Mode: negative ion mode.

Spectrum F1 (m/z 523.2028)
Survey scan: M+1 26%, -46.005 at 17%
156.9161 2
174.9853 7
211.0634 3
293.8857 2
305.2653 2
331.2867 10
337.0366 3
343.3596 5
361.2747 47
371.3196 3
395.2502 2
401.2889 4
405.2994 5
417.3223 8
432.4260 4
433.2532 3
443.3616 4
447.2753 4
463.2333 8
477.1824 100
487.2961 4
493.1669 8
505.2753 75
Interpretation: Best ion formula, uncertain: C22H35O14-. This scan alone may not settle the call. Much of the strong signal is not assigned to this ion. tR 32.3 min. Energy setting: 35.

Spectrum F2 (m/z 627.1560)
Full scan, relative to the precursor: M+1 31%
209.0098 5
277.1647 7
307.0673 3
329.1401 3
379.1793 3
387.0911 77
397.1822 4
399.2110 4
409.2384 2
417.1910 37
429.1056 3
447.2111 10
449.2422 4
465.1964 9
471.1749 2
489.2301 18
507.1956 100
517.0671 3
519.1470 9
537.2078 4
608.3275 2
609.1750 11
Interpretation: Best ion formula, uncertain: C27H31O17-. This scan alone may not settle the call. Much of the strong signal is not assigned to this ion. tR 32.4 min. Energy setting: 35.

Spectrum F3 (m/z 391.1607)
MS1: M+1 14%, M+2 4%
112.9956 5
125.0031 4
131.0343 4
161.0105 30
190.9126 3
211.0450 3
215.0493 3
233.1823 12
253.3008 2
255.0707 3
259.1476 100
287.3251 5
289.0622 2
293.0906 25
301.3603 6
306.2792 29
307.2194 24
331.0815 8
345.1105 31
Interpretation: Best ion formula, uncertain: C17H27O10-. This scan alone may not settle the call. Much of the strong signal is not assigned to this ion. tR 32.5 min. Energy setting: 35.

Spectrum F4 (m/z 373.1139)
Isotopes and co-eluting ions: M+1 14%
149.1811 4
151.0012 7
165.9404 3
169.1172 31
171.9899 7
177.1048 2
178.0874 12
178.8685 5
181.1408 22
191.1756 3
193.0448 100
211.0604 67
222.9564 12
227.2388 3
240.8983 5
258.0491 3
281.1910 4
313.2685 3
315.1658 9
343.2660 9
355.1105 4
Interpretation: C16H21O10-; most likely C16H22O10 as [M-H]-. No structure assigned. Much of the strong signal is not assigned to this ion. tR 32.5 min. Energy setting: 35.

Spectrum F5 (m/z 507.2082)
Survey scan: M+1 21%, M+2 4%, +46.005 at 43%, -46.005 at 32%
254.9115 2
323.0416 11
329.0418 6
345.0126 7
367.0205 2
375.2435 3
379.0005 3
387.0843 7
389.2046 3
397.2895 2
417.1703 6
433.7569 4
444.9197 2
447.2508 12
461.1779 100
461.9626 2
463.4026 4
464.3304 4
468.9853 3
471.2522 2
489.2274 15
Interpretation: Best ion formula, uncertain: C22H35O13-. This scan alone may not settle the call. Much of the strong signal is not assigned to this ion. tR 32.6 min. Energy setting: 35.

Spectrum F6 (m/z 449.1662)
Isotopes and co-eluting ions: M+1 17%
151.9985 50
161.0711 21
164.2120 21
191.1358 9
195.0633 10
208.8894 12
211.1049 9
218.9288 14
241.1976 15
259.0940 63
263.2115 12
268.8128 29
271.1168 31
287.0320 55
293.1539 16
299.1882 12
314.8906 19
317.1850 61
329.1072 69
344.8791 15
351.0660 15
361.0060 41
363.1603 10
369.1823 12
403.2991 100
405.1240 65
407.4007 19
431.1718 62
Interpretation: Best ion formula, uncertain: C19H29O12-. This scan alone may not settle the call. Much of the strong signal is not assigned to this ion. tR 32.7 min. Energy setting: 35.

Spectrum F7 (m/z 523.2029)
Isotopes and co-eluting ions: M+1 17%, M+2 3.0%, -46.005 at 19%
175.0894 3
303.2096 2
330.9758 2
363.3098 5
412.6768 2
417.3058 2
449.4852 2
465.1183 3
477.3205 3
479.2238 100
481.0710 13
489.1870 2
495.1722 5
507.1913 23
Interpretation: Best ion formula, uncertain: C22H35O14-. This scan alone may not settle the call. Much of the strong signal is not assigned to this ion. tR 32.7 min. Energy setting: 35.

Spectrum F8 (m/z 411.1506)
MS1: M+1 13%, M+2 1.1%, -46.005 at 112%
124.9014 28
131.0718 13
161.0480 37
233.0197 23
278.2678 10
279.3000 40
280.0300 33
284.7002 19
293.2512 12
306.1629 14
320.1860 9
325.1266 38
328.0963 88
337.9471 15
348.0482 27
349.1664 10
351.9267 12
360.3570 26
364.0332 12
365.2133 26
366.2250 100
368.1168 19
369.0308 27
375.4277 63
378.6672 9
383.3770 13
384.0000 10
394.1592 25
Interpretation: Best ion formula, uncertain: C16H27O12-. Much of the strong signal is not assigned to this ion. tR 32.8 min. Energy setting: 35.

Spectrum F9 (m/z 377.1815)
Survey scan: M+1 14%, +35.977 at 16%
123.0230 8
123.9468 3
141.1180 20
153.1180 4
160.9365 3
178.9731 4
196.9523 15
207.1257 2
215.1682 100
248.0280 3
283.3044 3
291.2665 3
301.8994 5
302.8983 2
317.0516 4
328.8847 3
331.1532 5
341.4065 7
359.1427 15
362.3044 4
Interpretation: Best ion formula, uncertain: C17H29O9-. Much of the strong signal is not assigned to this ion. tR 32.8 min. Energy setting: 35.

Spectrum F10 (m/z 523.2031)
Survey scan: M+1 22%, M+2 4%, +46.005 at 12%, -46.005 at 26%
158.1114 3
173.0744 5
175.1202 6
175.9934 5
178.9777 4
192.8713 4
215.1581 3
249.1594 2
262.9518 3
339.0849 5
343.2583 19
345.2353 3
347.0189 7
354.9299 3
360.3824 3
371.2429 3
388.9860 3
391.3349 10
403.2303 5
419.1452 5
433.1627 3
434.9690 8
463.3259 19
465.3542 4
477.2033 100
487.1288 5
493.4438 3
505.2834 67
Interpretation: Best ion formula, uncertain: C22H35O14-. Much of the strong signal is not assigned to this ion. tR 32.8 min. Energy setting: 35.

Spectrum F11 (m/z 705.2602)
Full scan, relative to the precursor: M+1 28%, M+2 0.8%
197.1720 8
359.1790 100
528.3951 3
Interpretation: Best ion formula, uncertain: C31H45O18-. This scan alone may not settle the call. Estimated probability 0.83. tR 32.9 min. Energy setting: 35.
Fragment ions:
- m/z 359.1790 C28H23-

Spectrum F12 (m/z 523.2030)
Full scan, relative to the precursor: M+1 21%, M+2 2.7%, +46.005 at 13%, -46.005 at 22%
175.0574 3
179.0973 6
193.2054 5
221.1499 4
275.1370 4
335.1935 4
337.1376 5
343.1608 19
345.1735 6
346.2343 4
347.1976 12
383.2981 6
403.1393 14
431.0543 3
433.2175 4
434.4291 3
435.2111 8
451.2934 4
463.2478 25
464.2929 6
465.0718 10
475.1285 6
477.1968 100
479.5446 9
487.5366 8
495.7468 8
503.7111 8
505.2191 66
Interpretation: Best ion formula, uncertain: C22H35O14-. Estimated probability 0.80. tR 32.9 min. Energy setting: 35.
Fragment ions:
- m/z 343.1608 C13H27O10-
- m/z 403.1393 C21H23O8-
- m/z 477.1968 C21H33O12-

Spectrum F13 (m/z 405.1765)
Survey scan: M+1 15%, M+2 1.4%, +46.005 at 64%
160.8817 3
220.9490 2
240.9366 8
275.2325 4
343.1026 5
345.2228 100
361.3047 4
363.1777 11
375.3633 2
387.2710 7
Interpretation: Best ion formula, uncertain: C18H29O10-. This scan alone may not settle the call. Much of the strong signal is not assigned to this ion. tR 32.9 min. Energy setting: 35.

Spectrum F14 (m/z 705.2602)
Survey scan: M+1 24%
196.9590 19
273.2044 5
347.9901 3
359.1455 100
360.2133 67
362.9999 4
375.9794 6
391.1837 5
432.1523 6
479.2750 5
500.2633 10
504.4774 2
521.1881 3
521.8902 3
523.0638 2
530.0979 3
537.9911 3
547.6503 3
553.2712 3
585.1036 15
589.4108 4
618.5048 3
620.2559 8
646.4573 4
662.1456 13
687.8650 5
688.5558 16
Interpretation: Best ion formula, uncertain: C31H45O18-. This scan alone may not settle the call. tR 32.9 min. Energy setting: 35.

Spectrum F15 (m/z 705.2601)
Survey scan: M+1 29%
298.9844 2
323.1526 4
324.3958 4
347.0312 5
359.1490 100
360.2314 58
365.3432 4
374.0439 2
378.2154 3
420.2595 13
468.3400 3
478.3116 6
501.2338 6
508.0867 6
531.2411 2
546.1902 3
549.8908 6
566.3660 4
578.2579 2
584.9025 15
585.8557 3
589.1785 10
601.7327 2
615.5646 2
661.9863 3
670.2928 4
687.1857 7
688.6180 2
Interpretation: Best ion formula, uncertain: C31H45O18-. Estimated probability 0.50. tR 32.9 min. Energy setting: 35.
Fragment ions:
- m/z 359.1490 C20H23O6-
- m/z 360.2314 C22H32O4-•
- m/z 501.2338 C24H37O11-
- m/z 589.1785 C25H33O16-

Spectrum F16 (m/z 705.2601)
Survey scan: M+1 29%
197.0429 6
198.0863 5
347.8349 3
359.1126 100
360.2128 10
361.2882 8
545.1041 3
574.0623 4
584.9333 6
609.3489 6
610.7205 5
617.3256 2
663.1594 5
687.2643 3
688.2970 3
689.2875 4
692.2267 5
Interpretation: Best ion formula, uncertain: C31H45O18-. This scan alone may not settle the call. Estimated probability 0.83. tR 32.9 min. Energy setting: 35.
Fragment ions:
- m/z 359.1126 C19H19O7-

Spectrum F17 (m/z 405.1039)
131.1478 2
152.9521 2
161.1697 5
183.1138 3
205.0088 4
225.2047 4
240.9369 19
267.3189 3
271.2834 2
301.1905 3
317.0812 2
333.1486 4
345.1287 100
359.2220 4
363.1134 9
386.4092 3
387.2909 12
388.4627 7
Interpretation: Best ion formula, uncertain: C16H21O12-. This ion alone may not settle the call. Much of the strong signal is not assigned to this ion. The spectrum may be mixed. tR 33.0 min. Energy setting: 35.

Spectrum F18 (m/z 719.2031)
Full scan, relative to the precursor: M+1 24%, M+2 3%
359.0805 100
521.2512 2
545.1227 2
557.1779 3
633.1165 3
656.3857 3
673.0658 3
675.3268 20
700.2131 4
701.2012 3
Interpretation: Formula candidates: C24H40N4O19P- (61% of fragment height). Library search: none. tR 33.0 min. Energy setting: 35.

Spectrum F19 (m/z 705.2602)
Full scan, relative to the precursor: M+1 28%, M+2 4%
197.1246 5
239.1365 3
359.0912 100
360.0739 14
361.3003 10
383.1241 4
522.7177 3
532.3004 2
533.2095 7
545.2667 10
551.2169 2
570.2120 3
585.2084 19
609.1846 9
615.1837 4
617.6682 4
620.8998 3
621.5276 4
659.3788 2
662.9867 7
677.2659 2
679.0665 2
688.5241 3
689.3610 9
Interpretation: Best ion formula, uncertain: C31H45O18-. This scan alone may not settle the call. Estimated probability 0.83. tR 33.0 min. Energy setting: 35.
Fragment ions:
- m/z 359.0912 C22H15O5-
- m/z 533.2095 C20H37O16-
- m/z 609.1846 C28H33O15-

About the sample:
Listed for the study as a whole: Petroselinum crispum, blank sample
Acquired on: LTQ-FT (Thermo Fisher Scientific)
Sample: cultivar: Paramount; organism: Petroselinum crispum; tissue: shoot; treatment: greenhouse grown
Title: LC-MS analysis of parsley
Repository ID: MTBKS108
